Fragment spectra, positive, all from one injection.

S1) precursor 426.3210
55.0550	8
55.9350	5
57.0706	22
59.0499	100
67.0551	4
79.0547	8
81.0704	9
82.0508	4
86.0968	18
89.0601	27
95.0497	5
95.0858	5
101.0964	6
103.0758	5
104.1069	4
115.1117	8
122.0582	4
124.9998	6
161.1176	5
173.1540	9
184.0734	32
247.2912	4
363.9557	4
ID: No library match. Formula: undetermined. Fragments with one fitting formula: 89.0601 C4H9O2+, 86.0968 C5H12N+, 81.0704 C6H9+, 79.0547 C6H7+, 59.0499 C3H7O+, 57.0706 C4H9+, 55.0550 C4H7+. Commonly read as 89.0601 (polyethylene glycol unit), though other structures fit. Observed at 6.2 min.

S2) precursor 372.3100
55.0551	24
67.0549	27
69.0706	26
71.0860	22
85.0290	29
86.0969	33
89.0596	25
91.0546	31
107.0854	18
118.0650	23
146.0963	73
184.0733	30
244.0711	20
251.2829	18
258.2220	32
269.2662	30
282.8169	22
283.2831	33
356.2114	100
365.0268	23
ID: Tentative composition C21H42NO4+. Likely class: Fatty Acyls. This scan alone may not settle the call. Estimated probability 0.88. Observed at 6.2 min.
Annotated peaks: 258.2220: C18H28N+; 146.0963: C10H12N+; 118.0650: C8H8N+; 107.0854: C8H11+; 91.0546: C7H7+; 86.0969: C5H12N+; 85.0290: C4H5O2+; 71.0860: C5H11+; 69.0706: C5H9+; 67.0549: C5H7+; 55.0551: C4H7+

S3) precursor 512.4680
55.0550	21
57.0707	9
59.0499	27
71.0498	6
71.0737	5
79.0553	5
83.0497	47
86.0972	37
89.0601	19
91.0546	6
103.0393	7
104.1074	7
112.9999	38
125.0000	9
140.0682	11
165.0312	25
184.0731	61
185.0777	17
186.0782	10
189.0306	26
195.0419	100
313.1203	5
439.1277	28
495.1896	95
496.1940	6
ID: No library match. Formula: undetermined. Fragments with one fitting formula: 104.1074 C5H14NO+, 103.0393 C4H7O3+, 91.0546 C7H7+, 89.0601 C4H9O2+, 86.0972 C5H12N+, 79.0553 C6H7+, 59.0499 C3H7O+, 57.0707 C4H9+, 55.0550 C4H7+. Commonly read as 89.0601 (polyethylene glycol unit), though other structures fit. Observed at 6.2 min.

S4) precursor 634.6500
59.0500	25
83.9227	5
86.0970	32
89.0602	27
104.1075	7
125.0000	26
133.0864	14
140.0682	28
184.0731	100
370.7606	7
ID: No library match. Formula: undetermined. Fragments with one fitting formula: 104.1075 C5H14NO+, 89.0602 C4H9O2+, 86.0970 C5H12N+, 59.0500 C3H7O+. Commonly read as 89.0602 (polyethylene glycol unit), though other structures fit. Observed at 6.2 min.

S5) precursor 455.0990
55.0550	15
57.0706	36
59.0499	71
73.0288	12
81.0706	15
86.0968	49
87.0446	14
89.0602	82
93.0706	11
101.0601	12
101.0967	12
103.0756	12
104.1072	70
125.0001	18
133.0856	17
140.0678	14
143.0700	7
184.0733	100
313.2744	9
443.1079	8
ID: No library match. Formula: undetermined. Fragments with one fitting formula: 104.1072 C5H14NO+, 93.0706 C7H9+, 89.0602 C4H9O2+, 87.0446 C4H7O2+, 86.0968 C5H12N+, 81.0706 C6H9+, 73.0288 C3H5O2+, 59.0499 C3H7O+, 57.0706 C4H9+, 55.0550 C4H7+. Commonly read as 104.1072 (choline), 89.0602 (polyethylene glycol unit), though other structures fit. Observed at 6.2 min.

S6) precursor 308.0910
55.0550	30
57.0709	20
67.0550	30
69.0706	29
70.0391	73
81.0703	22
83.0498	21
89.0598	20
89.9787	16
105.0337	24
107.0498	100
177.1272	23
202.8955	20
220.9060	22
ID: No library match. Ranked ion formulas (unconfirmed): C10H18N3O6S+, score 0.16. Fragments with one fitting formula: 89.0598 C4H9O2+, 81.0703 C6H9+, 70.0391 C2H4N3+, 69.0706 C5H9+, 67.0550 C5H7+, 57.0709 C4H9+, 55.0550 C4H7+. Commonly read as 89.0598 (polyethylene glycol unit), though other structures fit. Observed at 6.2 min.

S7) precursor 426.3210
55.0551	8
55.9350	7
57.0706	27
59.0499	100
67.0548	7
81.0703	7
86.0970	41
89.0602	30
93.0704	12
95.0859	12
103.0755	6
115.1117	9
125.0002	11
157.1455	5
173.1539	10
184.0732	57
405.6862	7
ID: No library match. Formula: undetermined. Fragments with one fitting formula: 95.0859 C7H11+, 93.0704 C7H9+, 89.0602 C4H9O2+, 86.0970 C5H12N+, 81.0703 C6H9+, 67.0548 C5H7+, 59.0499 C3H7O+, 57.0706 C4H9+, 55.0551 C4H7+. Commonly read as 89.0602 (polyethylene glycol unit), though other structures fit. Observed at 6.2 min.

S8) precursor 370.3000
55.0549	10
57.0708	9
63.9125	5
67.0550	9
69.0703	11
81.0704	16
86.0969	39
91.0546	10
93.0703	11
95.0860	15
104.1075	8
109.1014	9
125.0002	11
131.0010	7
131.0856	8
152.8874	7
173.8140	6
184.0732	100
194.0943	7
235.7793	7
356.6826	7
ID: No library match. Formula: undetermined. Fragments with one fitting formula: 109.1014 C8H13+, 104.1075 C5H14NO+, 95.0860 C7H11+, 93.0703 C7H9+, 91.0546 C7H7+, 86.0969 C5H12N+, 81.0704 C6H9+, 69.0703 C5H9+, 67.0550 C5H7+, 57.0708 C4H9+, 55.0549 C4H7+. Observed at 6.2 min.

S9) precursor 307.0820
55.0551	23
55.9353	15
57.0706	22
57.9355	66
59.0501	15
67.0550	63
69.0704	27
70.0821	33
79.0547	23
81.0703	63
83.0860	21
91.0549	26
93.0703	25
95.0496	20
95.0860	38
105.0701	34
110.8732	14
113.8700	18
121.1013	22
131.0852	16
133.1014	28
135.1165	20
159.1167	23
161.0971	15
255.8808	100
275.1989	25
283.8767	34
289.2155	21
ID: Tentative composition C16H11N4O3+. This spectrum alone may not be enough to confirm it. Observed at 6.2 min.

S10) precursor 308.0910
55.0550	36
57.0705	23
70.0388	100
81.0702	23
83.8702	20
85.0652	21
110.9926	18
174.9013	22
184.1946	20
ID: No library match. Ranked ion formulas (unconfirmed): C10H18N3O6S+, score 0.17. Fragments with one fitting formula: 81.0702 C6H9+, 70.0388 C2H4N3+, 57.0705 C4H9+, 55.0550 C4H7+. Observed at 6.2 min.

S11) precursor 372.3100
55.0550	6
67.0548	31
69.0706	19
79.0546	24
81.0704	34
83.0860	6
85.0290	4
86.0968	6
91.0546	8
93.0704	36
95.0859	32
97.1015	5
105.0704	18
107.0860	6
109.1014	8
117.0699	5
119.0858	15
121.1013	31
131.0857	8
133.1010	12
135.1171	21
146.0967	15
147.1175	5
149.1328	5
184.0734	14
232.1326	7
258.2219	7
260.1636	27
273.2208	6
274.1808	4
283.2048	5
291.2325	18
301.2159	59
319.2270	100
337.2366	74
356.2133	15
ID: The ion is C21H42NO4+. This scan alone may not settle the call. Estimated probability 0.92. Observed at 6.2 min.
Annotated peaks: 291.2325: C19H31O2+ (loss of C2H11NO2); 273.2208: C19H29O+ (loss of C2H13NO3); 258.2219: C18H28N+; 149.1328: C11H17+; 147.1175: C11H15+; 146.0967: C10H12N+; 135.1171: C10H15+; 133.1010: C10H13+; 131.0857: C10H11+; 121.1013: C9H13+; 119.0858: C9H11+; 117.0699: C9H9+; 109.1014: C8H13+; 107.0860: C8H11+; 105.0704: C8H9+; 97.1015: C7H13+; 95.0859: C7H11+; 93.0704: C7H9+; 91.0546: C7H7+; 86.0968: C5H12N+; 85.0290: C4H5O2+; 83.0860: C6H11+; 81.0704: C6H9+; 79.0546: C6H7+; 69.0706: C5H9+; 67.0548: C5H7+; 55.0550: C4H7+

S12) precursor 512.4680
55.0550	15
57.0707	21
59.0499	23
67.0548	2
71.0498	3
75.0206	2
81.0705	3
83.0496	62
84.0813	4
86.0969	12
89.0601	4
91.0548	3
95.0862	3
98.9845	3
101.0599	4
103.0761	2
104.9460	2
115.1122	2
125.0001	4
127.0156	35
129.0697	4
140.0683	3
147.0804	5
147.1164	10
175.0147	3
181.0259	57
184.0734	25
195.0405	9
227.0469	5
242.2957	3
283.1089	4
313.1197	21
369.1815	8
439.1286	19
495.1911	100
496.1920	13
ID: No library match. Formula: undetermined. Fragments with one fitting formula: 86.0969 C5H12N+, 59.0499 C3H7O+, 57.0707 C4H9+, 55.0550 C4H7+. Observed at 6.2 min.

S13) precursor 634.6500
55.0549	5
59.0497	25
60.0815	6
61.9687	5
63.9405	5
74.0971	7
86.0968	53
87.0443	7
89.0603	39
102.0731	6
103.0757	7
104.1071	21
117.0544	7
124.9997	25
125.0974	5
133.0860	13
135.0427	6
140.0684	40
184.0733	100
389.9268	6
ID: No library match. Formula: undetermined. Fragments with one fitting formula: 125.0974 C8H13O+, 117.0544 C5H9O3+, 104.1071 C5H14NO+, 89.0603 C4H9O2+, 87.0443 C4H7O2+, 86.0968 C5H12N+, 74.0971 C4H12N+, 60.0815 C3H10N+, 59.0497 C3H7O+, 55.0549 C4H7+. Commonly read as 104.1071 (choline), 89.0603 (polyethylene glycol unit), though other structures fit. Observed at 6.2 min.

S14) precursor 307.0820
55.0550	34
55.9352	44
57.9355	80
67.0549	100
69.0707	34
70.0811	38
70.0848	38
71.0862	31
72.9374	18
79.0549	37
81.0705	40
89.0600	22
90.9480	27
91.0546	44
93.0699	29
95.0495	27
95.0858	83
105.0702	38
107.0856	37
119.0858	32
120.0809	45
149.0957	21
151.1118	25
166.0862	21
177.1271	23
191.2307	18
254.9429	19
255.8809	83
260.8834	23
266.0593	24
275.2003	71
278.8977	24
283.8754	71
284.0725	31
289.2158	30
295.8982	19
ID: Tentative composition C16H11N4O3+. This spectrum alone may not be enough to confirm it. Observed at 6.2 min.

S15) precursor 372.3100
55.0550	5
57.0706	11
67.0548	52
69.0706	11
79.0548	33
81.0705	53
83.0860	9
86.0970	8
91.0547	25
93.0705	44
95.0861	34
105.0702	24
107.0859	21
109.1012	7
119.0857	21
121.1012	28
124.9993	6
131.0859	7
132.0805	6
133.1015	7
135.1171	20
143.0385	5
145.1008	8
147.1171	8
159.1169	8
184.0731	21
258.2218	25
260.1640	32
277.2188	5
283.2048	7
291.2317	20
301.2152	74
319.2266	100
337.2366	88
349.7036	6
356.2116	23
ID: The ion is C21H42NO4+. This scan alone may not settle the call. Estimated probability 0.90. Observed at 6.2 min.
Annotated peaks: 291.2317: C19H31O2+ (loss of C2H11NO2); 277.2188: C18H29O2+ (loss of C3H13NO2); 258.2218: C18H28N+; 159.1169: C12H15+; 147.1171: C11H15+; 145.1008: C11H13+; 135.1171: C10H15+; 133.1015: C10H13+; 132.0805: C9H10N+; 131.0859: C10H11+; 121.1012: C9H13+; 119.0857: C9H11+; 109.1012: C8H13+; 107.0859: C8H11+; 105.0702: C8H9+; 95.0861: C7H11+; 93.0705: C7H9+; 91.0547: C7H7+; 86.0970: C5H12N+; 83.0860: C6H11+; 81.0705: C6H9+; 79.0548: C6H7+; 69.0706: C5H9+; 67.0548: C5H7+; 57.0706: C4H9+; 55.0550: C4H7+

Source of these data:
Sample origin: Papio
MS platform: Q Exactive
Preparation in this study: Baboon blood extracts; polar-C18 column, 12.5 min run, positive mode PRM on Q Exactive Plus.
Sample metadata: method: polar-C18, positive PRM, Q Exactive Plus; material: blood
Project: Massive UTEP BB Pos PRM 04192019
